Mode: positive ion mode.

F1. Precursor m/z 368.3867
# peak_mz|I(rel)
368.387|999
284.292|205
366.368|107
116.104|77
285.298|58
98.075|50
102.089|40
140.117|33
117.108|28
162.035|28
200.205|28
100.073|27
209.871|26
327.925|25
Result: Tentatively N-hexyloctadecanamide, CCCCCCCCCCCCCCCCCC(=O)NCCCCCC or a related isomer (C24H49NO, [M+H]+). RT = 9.5 min

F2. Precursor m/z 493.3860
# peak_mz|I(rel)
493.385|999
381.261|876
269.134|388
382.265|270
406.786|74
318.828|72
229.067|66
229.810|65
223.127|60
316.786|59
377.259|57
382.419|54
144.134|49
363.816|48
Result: Ion C28H54NaO5+, likely [M+Na]+ of C28H54O5; structure open. A better scan would help confirm this. Estimated probability 0.78. RT = 9.5 min.
Possible structures for C28H54O5 [M+Na]+ (probability): 2-ethylhexyl 6-[6-(2-ethylhexoxy)-6-oxohexoxy]hexanoate, CCCCC(CC)COC(=O)CCCCCOCCCCCC(=O)OCC(CC)CCCC (17%); something else (83%)
Peak formulas, by exact mass: 493.385 C28H54NaO5+ (precursor); 381.261 C20H38NaO5+; 269.134 C12H22NaO5+

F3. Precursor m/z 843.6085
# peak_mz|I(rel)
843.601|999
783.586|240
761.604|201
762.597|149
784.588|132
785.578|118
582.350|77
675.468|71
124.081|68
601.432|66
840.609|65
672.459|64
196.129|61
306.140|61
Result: Neutral losses: C2H4O2 to 783.586. Formula: undetermined. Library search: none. RT = 9.6 min

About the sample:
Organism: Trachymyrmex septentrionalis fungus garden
Mass spectrometer: maXis
Material: fungus garden
Extract: DCM:MeOH 2:1
Method: C18 UHPLC, maXis Q-TOF ESI
Title: 20180213 NSF FGA metadata MassIVE
